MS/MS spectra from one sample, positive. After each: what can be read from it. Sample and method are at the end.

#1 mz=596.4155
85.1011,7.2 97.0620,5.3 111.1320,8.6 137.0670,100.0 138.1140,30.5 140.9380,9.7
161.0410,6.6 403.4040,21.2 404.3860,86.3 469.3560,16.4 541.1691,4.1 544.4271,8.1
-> The ion is C33H58NO8+. This scan alone may not settle the call. Elutes at 19.5 min.
Peaks:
85.1011 C6H13+
404.3860 C27H50NO+

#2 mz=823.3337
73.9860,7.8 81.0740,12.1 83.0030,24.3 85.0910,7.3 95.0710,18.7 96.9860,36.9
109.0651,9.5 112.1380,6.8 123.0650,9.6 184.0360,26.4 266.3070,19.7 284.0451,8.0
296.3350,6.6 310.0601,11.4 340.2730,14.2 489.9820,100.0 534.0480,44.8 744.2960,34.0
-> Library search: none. Formula: undetermined. Elutes at 19.5 min.

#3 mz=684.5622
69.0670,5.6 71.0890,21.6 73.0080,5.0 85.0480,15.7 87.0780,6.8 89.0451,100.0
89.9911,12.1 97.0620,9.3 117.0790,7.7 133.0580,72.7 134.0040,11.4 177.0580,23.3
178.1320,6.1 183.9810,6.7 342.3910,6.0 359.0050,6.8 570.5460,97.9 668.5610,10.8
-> The ion is C36H78NO10+. This scan alone may not settle the call. Elutes at 19.5 min.

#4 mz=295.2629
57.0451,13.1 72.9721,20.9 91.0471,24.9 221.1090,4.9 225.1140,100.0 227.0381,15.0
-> Tentative composition C19H35O2+. This ion alone may not settle the call. Some main peaks are unassigned, so the spectrum may be mixed. Elutes at 19.5 min.

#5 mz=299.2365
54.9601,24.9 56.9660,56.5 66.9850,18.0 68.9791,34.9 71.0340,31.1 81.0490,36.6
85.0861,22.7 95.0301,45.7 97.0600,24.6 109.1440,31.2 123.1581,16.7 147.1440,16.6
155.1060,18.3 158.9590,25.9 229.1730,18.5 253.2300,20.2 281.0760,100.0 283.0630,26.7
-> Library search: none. Formula: undetermined. Precursor loses CH2O2 to 253.2300. Elutes at 19.5 min.

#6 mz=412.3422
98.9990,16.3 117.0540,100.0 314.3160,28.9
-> Tentative composition C24H46NO4+. Elutes at 19.6 min.
Peaks:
117.0540 C5H9O3+

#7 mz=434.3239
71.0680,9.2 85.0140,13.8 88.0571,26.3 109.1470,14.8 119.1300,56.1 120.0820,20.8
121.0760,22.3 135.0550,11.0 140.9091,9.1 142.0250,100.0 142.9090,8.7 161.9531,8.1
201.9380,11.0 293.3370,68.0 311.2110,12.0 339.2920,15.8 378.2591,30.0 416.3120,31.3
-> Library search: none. Formula: undetermined. Precursor loses H2O to 416.3120, C4H8 to 378.2591. Elutes at 19.6 min.

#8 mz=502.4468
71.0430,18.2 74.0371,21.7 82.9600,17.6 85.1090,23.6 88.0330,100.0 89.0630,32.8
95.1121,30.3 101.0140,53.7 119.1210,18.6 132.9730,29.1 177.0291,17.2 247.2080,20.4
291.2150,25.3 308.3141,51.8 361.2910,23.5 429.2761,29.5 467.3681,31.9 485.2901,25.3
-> Tentative composition C29H60NO5+. Some main peaks are unassigned, so the spectrum may be mixed. Elutes at 19.6 min.

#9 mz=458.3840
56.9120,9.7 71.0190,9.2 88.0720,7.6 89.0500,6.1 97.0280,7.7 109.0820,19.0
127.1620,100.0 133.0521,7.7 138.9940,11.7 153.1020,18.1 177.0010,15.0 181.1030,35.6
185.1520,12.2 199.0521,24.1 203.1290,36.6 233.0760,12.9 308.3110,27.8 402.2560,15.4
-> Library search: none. Formula: undetermined. Elutes at 19.6 min.

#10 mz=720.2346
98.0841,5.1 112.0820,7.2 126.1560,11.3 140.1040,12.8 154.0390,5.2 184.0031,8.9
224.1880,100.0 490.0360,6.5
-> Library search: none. Formula candidates: C38H39N3NaO8S+ (score 0.08, explains 55%). Elutes at 19.6 min.

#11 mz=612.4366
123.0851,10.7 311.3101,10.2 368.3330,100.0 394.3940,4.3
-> Tentative composition C32H64NNaO6P+. This ion alone may not settle the call. Elutes at 19.7 min.

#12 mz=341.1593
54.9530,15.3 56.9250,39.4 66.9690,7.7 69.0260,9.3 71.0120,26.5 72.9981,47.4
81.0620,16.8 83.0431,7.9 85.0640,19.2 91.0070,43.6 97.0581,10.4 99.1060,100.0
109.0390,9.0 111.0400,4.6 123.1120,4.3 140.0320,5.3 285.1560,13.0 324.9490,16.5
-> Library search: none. Formula: undetermined. Elutes at 19.8 min.

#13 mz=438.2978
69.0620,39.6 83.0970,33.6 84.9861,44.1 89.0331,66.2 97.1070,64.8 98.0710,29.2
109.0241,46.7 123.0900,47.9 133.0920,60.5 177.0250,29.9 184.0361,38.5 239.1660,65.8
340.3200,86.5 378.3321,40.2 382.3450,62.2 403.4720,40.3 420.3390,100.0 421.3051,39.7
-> Tentative composition C23H45KNO4+. This ion alone may not settle the call. Elutes at 19.8 min.

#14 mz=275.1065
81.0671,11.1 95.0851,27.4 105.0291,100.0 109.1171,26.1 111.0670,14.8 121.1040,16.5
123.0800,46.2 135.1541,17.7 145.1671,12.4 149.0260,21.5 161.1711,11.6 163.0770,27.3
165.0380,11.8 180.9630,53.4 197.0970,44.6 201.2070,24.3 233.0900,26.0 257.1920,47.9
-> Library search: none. Formula: undetermined. Elutes at 19.9 min.

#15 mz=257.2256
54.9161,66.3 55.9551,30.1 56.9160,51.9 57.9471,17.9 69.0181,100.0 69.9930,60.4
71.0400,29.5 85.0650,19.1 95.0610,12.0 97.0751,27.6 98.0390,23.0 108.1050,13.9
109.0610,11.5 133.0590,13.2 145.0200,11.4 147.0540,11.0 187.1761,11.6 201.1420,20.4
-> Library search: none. Formula: undetermined. Elutes at 19.9 min.

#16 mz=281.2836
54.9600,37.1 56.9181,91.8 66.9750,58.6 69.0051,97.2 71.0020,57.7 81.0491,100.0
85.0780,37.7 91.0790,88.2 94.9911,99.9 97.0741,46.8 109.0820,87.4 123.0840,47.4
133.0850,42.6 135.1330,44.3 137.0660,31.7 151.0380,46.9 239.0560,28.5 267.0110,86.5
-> Tentative composition C19H37O+. This ion alone may not settle the call. Some main peaks are unassigned, so the spectrum may be mixed. Elutes at 19.9 min.

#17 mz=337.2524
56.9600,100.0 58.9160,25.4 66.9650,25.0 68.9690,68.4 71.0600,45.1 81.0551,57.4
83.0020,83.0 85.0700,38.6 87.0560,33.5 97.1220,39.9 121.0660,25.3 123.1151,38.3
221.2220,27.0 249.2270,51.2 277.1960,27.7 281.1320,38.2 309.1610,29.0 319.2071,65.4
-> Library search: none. Formula: undetermined. Elutes at 19.9 min.

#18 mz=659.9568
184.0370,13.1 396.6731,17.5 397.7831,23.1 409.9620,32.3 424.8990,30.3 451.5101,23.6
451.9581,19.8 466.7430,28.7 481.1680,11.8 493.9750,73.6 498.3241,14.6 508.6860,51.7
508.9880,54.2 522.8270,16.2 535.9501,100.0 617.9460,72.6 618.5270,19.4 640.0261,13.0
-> Reads as inorganic or metal-containing ion. Elutes at 19.9 min.

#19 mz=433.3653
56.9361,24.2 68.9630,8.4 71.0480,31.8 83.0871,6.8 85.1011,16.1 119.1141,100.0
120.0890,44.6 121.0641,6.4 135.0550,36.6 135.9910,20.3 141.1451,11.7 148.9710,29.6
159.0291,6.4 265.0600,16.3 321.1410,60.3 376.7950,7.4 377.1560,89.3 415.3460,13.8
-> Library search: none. Formula: undetermined. Elutes at 19.9 min.

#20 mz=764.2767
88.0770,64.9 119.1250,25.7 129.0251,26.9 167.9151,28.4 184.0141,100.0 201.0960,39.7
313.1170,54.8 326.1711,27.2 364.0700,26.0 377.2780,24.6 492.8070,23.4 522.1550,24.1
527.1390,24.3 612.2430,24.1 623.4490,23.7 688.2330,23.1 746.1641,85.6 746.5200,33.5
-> Tentative composition C36H46NO17+. Elutes at 19.9 min.

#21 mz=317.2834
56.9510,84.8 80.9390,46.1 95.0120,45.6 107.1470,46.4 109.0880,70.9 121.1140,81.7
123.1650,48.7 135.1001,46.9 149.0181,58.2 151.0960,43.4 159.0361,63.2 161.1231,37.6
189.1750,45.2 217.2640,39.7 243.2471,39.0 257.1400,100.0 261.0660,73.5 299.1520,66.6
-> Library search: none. Formula: undetermined. Elutes at 19.9 min.

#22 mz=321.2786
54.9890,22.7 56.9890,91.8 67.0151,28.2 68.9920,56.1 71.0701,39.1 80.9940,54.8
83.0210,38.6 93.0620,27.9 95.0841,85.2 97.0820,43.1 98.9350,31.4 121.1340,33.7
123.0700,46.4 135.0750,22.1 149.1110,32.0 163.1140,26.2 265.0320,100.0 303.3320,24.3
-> Tentative composition C21H37O2+. Some main peaks are unassigned, so the spectrum may be mixed. Elutes at 20.0 min.

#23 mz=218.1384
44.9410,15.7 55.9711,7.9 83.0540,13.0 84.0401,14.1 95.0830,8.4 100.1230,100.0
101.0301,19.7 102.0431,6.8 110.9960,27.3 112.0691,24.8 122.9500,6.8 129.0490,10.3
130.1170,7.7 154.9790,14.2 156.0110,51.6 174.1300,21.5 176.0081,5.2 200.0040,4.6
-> Tentative composition C10H20NO4+. Some main peaks are unassigned, so the spectrum may be mixed. Elutes at 20.0 min.

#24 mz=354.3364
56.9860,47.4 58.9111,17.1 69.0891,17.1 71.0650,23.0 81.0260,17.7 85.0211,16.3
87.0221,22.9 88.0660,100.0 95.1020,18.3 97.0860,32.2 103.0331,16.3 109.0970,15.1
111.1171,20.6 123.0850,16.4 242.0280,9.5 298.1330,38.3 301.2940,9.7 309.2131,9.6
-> Tentative composition C22H44NO2+. Elutes at 20.0 min.

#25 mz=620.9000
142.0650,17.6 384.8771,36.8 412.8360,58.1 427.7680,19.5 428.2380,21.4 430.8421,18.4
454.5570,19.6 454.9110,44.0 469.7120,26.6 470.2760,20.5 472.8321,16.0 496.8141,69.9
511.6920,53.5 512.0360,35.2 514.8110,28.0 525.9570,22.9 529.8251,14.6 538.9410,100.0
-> Reads as inorganic or metal-containing ion. Elutes at 20.0 min.

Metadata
Sample origin: Homo sapiens
MS platform: Orbitrap Eclipse
Material: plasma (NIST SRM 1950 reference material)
Method: MS/MS in quadrupole linear ion trap
Data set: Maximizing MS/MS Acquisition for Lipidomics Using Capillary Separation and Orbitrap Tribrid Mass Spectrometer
